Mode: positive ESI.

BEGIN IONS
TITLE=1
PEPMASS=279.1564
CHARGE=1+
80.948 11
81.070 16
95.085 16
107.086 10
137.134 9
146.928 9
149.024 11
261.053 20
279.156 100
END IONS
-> The ion is C14H24NaO4+. Another ion of the same compound would help confirm this. RT 4.8 min.

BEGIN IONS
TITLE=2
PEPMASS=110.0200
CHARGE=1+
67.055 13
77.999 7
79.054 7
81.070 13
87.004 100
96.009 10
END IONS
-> No confident formula. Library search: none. RT 5.0 min.

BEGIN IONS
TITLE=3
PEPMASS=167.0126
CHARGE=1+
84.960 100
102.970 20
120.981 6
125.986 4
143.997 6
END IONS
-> Likely inorganic or metal-containing ion. Estimated probability 0.80. RT 5.0 min.

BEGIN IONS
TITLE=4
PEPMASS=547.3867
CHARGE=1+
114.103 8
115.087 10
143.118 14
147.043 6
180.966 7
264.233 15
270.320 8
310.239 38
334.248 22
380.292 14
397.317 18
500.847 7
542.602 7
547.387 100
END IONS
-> Small ions: 143.118 C7H15N2O+, 115.087 C5H11N2O+, 114.103 C5H12N3+. No confident formula. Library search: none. RT 5.1 min.

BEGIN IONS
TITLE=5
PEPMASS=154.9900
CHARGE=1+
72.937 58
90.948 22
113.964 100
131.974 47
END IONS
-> Likely inorganic or metal-containing ion. Estimated probability 0.80. RT 4.9 min.

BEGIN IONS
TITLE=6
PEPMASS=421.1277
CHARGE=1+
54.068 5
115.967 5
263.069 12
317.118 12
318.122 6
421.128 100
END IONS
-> Ion formula probably C24H21O7+. This scan alone may not settle the call. RT 5.0 min.

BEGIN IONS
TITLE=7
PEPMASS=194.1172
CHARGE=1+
58.066 23 C3H8N+ (loss of C8H8O2)
84.960 5
107.049 3 C7H7O+ (loss of C4H9NO)
109.065 3 C7H9O+ (loss of C4H7NO)
109.101 3 C8H13+ (loss of C3H3NO2)
135.044 58 C8H7O2+ (loss of C3H9N)
136.047 3
153.054 3
189.043 2
194.117 100 precursor
END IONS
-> [M]+ of C11H16NO2; best candidate, uncertain: (4-carboxyphenyl)methyl-trimethylazanium, C[N+](C)(C)Cc1ccc(C(=O)O)cc1. Estimated probability 0.56. RT 5.2 min.
Ranked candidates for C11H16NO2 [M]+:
0.56 (4-carboxyphenyl)methyl-trimethylazanium, C[N+](C)(C)Cc1ccc(C(=O)O)cc1
0.06 (3-carboxyphenyl)methyl-trimethylazanium, C[N+](C)(C)Cc1cccc(C(=O)O)c1
0.38 something else

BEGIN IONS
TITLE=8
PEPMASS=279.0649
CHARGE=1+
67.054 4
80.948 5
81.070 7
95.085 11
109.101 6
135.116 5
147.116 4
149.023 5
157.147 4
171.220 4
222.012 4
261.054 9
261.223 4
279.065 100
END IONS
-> Neutral losses: H2O to 261.054. Tentative formulas, best first: C17H11O4+ 0.84. If right, neutral C17H10O4, [M+H]+. Assuming C17H11O4+: peaks explained: 261.054 C17H9O3+, 149.023 C8H5O3+. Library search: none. RT 5.3 min.

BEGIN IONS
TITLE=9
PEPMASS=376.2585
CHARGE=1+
57.070 15 C4H9+
63.038 5
122.067 6
149.949 6
175.074 8 C11H11O2+
209.130 6
223.270 7
292.203 10 C18H28O3+•
302.186 20 C17H24N3O2+ (loss of C4H10O)
376.259 100 precursor
END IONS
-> [M+H]+ of C21H33N3O3; best candidate, uncertain: CC(C)(C)C(=O)Nc1cc(NC(=O)C(C)(C)C)cc(NC(=O)C(C)(C)C)c1. Estimated probability 0.54. RT 5.3 min.
Ranked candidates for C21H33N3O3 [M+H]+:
0.54 CC(C)(C)C(=O)Nc1cc(NC(=O)C(C)(C)C)cc(NC(=O)C(C)(C)C)c1
0.46 something else

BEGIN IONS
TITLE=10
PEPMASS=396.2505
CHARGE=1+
74.059 4 C3H8NO+
77.056 4
84.081 14 C5H10N+
155.011 6
188.003 7
224.237 100 C15H30N+ (loss of C3H9O6P)
225.240 11
242.248 43 C15H32NO+ (loss of C3H7O5P)
322.214 9 C15H33NO4P+ (loss of C3H6O2)
375.262 6
378.240 20 C18H37NO5P+ (loss of H2O)
396.250 25 precursor
END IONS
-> Likely formula C18H38NO6P ([M+H]+, ion C18H39NO6P+). Estimated probability 0.81. RT 5.4 min.

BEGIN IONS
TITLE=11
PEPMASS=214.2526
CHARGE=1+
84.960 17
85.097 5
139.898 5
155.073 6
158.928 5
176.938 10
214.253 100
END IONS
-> Ion formula probably C14H32N+. This scan alone may not settle the call. RT 5.4 min.

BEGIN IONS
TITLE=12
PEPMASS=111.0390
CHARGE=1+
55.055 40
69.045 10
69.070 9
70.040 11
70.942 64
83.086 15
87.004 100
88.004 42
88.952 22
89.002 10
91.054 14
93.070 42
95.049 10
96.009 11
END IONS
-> No confident formula. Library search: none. RT 4.9 min.

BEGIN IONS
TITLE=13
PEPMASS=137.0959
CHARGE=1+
55.935 29
67.054 19 C5H7+ (loss of C4H6O)
81.070 28 C6H9+ (loss of C3H4O)
88.968 13
91.054 9 C7H7+ (loss of C2H6O)
94.041 18 C6H6O+•
95.085 50 C7H11+ (loss of C2H2O)
109.065 13 C7H9O+ (loss of C2H4)
109.101 22 C8H13+ (loss of CO)
119.084 9
122.036 44
128.951 60
137.096 100 precursor
END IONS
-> The ion is C9H13O+. Estimated probability 1.00. RT 5.2 min.

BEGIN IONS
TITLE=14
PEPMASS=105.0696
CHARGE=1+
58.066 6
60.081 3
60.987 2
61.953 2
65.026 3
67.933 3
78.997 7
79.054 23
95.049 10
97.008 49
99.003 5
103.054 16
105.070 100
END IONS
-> The ion is C8H9+. RT 5.0 min.

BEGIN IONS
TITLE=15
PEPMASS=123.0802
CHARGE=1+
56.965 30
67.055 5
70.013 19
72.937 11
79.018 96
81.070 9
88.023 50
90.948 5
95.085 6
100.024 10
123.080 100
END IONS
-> Likely formula C8H10O ([M+H]+, ion C8H11O+). RT 5.0 min.

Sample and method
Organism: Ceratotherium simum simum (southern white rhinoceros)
Mass spectrometer: Q Exactive
Preparation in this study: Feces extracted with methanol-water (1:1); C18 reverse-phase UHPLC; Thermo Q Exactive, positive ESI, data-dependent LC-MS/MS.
Sex: male
Material: feces
Method: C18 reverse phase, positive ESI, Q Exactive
Extract: methanol-water (1:1)
Health: healthy
Dataset: SD Zoo - Rhino fecal samples 2019
Keywords: Rhino, fecal
Repository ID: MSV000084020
